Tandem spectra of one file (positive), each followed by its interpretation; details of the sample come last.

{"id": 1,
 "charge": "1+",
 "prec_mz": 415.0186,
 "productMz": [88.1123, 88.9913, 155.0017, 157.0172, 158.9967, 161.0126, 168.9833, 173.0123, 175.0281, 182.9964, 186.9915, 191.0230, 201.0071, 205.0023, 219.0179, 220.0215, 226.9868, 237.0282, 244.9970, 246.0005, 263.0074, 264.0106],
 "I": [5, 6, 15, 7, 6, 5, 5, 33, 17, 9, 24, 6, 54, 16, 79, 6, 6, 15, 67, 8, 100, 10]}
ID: Reads as metal adduct ion. Retention time: 0.7 min.

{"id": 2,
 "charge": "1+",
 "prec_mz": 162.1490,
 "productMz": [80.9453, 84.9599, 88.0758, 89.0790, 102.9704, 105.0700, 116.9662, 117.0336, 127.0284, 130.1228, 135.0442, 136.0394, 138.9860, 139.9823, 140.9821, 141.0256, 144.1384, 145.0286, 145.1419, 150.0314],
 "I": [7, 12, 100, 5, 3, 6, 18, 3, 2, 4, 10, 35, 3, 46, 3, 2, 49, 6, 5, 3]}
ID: C8H20NO2+; most likely C8H19NO2 as [M+H]+. No structure assigned. Retention time: 0.7 min.
Peaks: 144.1384: C8H18NO+ (loss of H2O) | 88.0758: C4H10NO+ (loss of C4H10O)

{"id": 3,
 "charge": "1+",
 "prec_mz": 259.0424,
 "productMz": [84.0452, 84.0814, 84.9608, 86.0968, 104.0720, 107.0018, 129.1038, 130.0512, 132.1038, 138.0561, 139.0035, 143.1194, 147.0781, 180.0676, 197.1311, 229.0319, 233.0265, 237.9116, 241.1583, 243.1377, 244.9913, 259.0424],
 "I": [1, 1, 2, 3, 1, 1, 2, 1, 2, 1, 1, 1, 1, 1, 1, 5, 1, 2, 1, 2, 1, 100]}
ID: Mass differences fit CH2O to 229.0319. Retention time: 0.7 min.

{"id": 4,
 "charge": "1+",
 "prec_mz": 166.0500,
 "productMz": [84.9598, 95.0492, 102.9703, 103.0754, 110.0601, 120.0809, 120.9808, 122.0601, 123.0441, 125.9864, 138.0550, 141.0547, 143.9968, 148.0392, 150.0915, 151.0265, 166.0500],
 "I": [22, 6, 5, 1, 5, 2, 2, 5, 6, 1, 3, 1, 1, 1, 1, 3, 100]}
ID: Best ion formula, uncertain: C8H8NO3+. Possibly formed in the source. Retention time: 0.7 min.
Peaks: 166.0500: precursor | 151.0265: C7H5NO3+• | 138.0550: C7H8NO2+ (loss of CO) | 123.0441: C7H7O2+ (loss of HNCO) | 122.0601: C7H8NO+ (loss of CO2) | 110.0601: C6H8NO+ (loss of C2O2) | 95.0492: C6H7O+ (loss of C2HNO2)

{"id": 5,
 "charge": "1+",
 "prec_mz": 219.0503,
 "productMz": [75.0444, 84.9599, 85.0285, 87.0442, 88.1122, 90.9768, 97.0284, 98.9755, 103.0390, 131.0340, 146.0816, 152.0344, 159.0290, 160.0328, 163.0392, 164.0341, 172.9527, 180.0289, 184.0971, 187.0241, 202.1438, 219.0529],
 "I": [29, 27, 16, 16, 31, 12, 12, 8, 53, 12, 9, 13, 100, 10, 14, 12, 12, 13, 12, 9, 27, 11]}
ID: C8H11O7+; most likely C8H10O7 as [M+H]+. No structure assigned. Retention time: 0.7 min.
Peaks: 187.0241: C7H7O6+ (loss of CH4O) | 159.0290: C6H7O5+ (loss of C2H4O2) | 131.0340: C5H7O4+ (loss of C3H4O3) | 103.0390: C4H7O3+ | 97.0284: C5H5O2+ | 87.0442: C4H7O2+ | 85.0285: C4H5O2+ | 75.0444: C3H7O2+

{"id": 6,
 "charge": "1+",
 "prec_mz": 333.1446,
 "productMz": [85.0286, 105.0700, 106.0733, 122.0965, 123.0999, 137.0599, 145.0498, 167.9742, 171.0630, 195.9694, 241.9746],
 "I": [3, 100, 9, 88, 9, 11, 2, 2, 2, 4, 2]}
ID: Candidate ion formulas, none certain: C17H21N2O5+ (score 0.79, explains 69%). The first would be C17H20N2O5 as [M+H]+. If C17H21N2O5+: main product ions: 137.0599 C8H9O2+, 122.0965 C8H12N+, 105.0700 C8H9+. Retention time: 0.7 min.

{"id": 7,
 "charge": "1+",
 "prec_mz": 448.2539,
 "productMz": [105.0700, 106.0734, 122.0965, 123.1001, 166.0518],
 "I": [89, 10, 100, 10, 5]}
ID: Low-mass fragments fit 122.0965 C8H12N+, 105.0700 C8H9+. Retention time: 0.7 min.

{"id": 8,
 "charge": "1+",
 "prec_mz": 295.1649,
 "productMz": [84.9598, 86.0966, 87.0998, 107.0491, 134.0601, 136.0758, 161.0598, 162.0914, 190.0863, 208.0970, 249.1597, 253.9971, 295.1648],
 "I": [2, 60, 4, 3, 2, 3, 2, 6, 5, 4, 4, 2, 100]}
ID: [M+H]+ of C15H22N2O4; a weak lead is Ile-Tyr, CCC(C)C(N)C(=O)NC(Cc1ccc(O)cc1)C(=O)O or something close to it. Class: Carboxylic acids and derivatives. Retention time: 0.7 min.
Peaks: 295.1648: precursor | 249.1597: C14H21N2O2+ (loss of CH2O2) | 208.0970: C11H14NO3+ (loss of C4H9NO) | 190.0863: C11H12NO2+ | 162.0914: C10H12NO+ | 136.0758: C8H10NO+ | 107.0491: C7H7O+ | 86.0966: C5H12N+
Structure candidates for C15H22N2O4 [M+H]+, most likely first: H-Leu-Tyr-OH, CC(C)CC(N)C(=O)NC(Cc1ccc(O)cc1)C(=O)O (0.15) | Ile-Tyr, CCC(C)C(N)C(=O)NC(Cc1ccc(O)cc1)C(=O)O (0.05) | something else (0.80)

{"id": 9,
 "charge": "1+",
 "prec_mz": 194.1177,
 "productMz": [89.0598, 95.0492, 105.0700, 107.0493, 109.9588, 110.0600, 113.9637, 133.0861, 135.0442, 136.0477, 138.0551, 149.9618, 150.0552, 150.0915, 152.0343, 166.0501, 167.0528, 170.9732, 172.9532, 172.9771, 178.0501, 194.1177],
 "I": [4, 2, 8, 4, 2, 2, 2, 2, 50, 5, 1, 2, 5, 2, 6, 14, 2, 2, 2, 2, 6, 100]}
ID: Best ion formula, uncertain: C11H16NO2+. Retention time: 0.8 min.
Peaks: 194.1177: precursor | 150.0552: C8H8NO2+ (loss of C3H8) | 135.0442: C8H7O2+ (loss of C3H9N) | 110.0600: C6H8NO+ (loss of C5H8O) | 107.0493: C7H7O+ (loss of C4H9NO) | 105.0700: C8H9+ (loss of C3H7NO2)

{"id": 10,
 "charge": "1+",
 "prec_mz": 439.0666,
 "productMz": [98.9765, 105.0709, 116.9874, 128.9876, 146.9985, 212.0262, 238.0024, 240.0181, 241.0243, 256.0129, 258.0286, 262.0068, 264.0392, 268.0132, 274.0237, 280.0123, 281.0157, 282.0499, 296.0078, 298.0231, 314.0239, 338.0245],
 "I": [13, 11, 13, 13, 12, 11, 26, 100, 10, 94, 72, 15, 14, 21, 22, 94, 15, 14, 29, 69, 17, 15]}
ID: Reads as iron adduct ion (FeC16H24O9Na+). Retention time: 0.8 min.

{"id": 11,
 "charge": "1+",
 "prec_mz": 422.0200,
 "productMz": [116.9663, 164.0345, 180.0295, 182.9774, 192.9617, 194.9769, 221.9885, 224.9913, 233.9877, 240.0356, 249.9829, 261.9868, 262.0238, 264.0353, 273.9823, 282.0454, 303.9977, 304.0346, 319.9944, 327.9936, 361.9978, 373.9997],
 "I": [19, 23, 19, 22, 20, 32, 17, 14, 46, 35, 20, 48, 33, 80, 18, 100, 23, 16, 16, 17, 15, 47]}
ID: Reads as metal adduct ion. Retention time: 0.8 min.

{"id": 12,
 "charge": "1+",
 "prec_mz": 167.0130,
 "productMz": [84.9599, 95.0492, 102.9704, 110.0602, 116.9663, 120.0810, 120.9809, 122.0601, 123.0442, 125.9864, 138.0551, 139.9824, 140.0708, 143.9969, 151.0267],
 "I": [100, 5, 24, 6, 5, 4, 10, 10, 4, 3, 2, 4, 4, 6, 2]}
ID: Reads as inorganic or metal-containing ion. Retention time: 0.8 min.

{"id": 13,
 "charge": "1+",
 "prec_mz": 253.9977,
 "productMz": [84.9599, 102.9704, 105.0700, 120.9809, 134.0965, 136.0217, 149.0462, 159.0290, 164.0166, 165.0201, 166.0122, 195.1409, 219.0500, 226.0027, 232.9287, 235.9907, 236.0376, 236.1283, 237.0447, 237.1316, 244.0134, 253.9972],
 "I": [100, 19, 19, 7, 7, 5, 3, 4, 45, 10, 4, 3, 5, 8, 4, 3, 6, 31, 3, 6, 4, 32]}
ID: Reads as metal adduct ion. This scan alone may not settle the call. Retention time: 0.8 min.

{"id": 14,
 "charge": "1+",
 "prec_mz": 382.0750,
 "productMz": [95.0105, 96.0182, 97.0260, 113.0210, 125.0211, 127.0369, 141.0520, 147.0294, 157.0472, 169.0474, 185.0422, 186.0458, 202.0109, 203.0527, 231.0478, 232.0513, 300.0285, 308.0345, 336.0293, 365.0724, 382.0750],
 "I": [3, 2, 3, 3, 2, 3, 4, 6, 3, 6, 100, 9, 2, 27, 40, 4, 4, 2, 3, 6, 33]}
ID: C14H17NNaO10+; most likely C14H17NO10 as [M+Na]+. No structure assigned. Another ion of the same compound would help confirm this. Retention time: 0.8 min.
Peaks: 382.0750: precursor | 231.0478: C7H12NaO7+ | 203.0527: C6H12NaO6+ | 185.0422: C6H10NaO5+ | 169.0474: C6H10NaO4+ | 147.0294: C5H7O5+

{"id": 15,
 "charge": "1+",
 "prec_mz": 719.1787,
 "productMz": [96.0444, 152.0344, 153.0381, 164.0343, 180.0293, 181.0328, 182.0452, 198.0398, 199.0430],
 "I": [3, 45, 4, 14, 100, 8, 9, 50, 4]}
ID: Best ion formula, uncertain: C28H35N2O20+. Retention time: 0.8 min.
Peaks: 198.0398: C8H8NO5+ | 182.0452: C8H8NO4+ | 180.0293: C8H6NO4+ | 164.0343: C8H6NO3+ | 152.0344: C7H6NO3+
Structure candidates for C14H17NO10 [2M+H]+, most likely first: TRIBOA-glucoside, O=C1C(OC2OC(CO)C(O)C(O)C2O)Oc2cc(O)ccc2N1O (0.30) | something else (0.70)

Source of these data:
Source: Zea mays
Mass spectrometer: Q-Exactive
Preparation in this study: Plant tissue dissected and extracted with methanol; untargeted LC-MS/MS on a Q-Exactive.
Material: corn plant tissue
Treatment: untreated control
Extract: methanol
Dataset: Corn-Bacillus Interaction V
Tags: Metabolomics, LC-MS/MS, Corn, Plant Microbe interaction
